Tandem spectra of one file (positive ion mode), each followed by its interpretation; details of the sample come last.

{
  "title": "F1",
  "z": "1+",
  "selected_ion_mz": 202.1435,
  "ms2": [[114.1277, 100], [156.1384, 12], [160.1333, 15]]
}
Likely N-Acetylaminooctanoic acid, CCCCCCC(NC(C)=O)C(=O)O (C10H19NO3, [M+H]+). Class: Carboxylic acids and derivatives. Observed at 3.8 min.
Ranked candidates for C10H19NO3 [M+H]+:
- 0.73 N-Acetylaminooctanoic acid, CCCCCCC(NC(C)=O)C(=O)O
- 0.27 none of these
Peaks:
- 160.1333 C8H18NO2+ loss of C2H2O
- 156.1384 C9H18NO+ loss of CH2O2
- 114.1277 C7H16N+ loss of C3H4O3

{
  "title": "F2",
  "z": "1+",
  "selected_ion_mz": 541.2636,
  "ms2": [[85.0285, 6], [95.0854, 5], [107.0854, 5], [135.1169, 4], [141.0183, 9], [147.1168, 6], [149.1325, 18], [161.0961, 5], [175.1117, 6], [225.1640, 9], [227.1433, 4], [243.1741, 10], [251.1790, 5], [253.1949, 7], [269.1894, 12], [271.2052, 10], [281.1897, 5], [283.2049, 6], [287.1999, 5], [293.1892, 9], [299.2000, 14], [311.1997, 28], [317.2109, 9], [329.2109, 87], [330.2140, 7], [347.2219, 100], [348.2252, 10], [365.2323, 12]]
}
[M+H]+ of C27H40O11; a weak lead is CC12CCC(OC3OC(C(=O)O)C(O)C(O)C3O)CC1CCC1C2C(=O)CC2(C)C1CCC2(O)C(=O)CO or something close to it. Class: Steroids and steroid derivatives. Observed at 3.8 min.
Ranked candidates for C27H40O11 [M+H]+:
- 0.33 CC12CCC(OC3OC(C(=O)O)C(O)C(O)C3O)CC1CCC1C2C(=O)CC2(C)C1CCC2(O)C(=O)CO
- 0.23 CC12CCC(O)CC1CCC1C2C(=O)CC2(C)C1CCC2(O)C(=O)COC1OC(C(=O)O)C(O)C(O)C1O
- 0.44 none of these
Peaks:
- 365.2323 C21H33O5+
- 347.2219 C21H31O4+
- 329.2109 C21H29O3+
- 317.2109 C20H29O3+
- 311.1997 C21H27O2+
- 299.2000 C20H27O2+
- 293.1892 C21H25O+
- 287.1999 C19H27O2+
- 283.2049 C20H27O+
- 281.1897 C20H25O+
- 271.2052 C19H27O+
- 269.1894 C19H25O+
- 253.1949 C19H25+
- 251.1790 C19H23+
- 243.1741 C17H23O+
- 227.1433 C16H19O+
- 225.1640 C17H21+
- 175.1117 C12H15O+
- 161.0961 C11H13O+
- 149.1325 C11H17+
- 147.1168 C11H15+
- 141.0183 C6H5O4+
- 135.1169 C10H15+
- 107.0854 C8H11+
- 95.0854 C7H11+
- 85.0285 C4H5O2+

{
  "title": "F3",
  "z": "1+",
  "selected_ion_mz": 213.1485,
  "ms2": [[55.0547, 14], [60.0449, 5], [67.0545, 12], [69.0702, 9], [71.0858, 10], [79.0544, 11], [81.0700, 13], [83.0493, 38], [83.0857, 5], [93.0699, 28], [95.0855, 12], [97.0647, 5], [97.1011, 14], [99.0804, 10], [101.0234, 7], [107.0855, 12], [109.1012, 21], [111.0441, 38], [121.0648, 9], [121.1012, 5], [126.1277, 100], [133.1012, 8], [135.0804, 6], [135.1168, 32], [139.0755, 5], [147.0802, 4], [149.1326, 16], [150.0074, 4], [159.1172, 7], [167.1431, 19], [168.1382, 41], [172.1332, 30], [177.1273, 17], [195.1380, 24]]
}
Likely formula C12H20O3 ([M+H]+, ion C12H21O3+). Observed at 3.8 min.
Peaks:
- 195.1380 C12H19O2+ loss of H2O
- 177.1273 C12H17O+ loss of 2 H2O
- 167.1431 C11H19O+ loss of CH2O2
- 159.1172 C12H15+ loss of 3 H2O
- 149.1326 C11H17+ loss of CH2O2 + H2O
- 147.0802 C10H11O+ loss of C2H10O2
- 139.0755 C8H11O2+ loss of C4H10O
- 135.1168 C10H15+ loss of C2H6O3
- 135.0804 C9H11O+ loss of C3H10O2
- 133.1012 C10H13+ loss of C2H8O3
- 121.1012 C9H13+ loss of C3H8O3
- 111.0441 C6H7O2+
- 109.1012 C8H13+
- 107.0855 C8H11+
- 101.0234 C4H5O3+
- 99.0804 C6H11O+
- 97.1011 C7H13+
- 97.0647 C6H9O+
- 95.0855 C7H11+
- 93.0699 C7H9+
- 83.0857 C6H11+
- 83.0493 C5H7O+
- 81.0700 C6H9+
- 79.0544 C6H7+
- 71.0858 C5H11+
- 69.0702 C5H9+
- 67.0545 C5H7+
- 55.0547 C4H7+

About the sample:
Organism: Homo sapiens
Mass spectrometer: Q Exactive
Method: C18 RP-UHPLC, positive mode, Q Exactive
Material: urine
Project: IIN - Seed Urine Data
